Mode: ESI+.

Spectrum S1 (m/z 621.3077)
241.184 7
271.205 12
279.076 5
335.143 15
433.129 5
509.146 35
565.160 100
The ion is C33H51O7P2+. A better scan would help confirm this. Much of the strong signal is not assigned to this ion. Retention 12.1 min.

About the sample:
Source: Homo sapiens
MS platform: LTQ Velos ETD
Run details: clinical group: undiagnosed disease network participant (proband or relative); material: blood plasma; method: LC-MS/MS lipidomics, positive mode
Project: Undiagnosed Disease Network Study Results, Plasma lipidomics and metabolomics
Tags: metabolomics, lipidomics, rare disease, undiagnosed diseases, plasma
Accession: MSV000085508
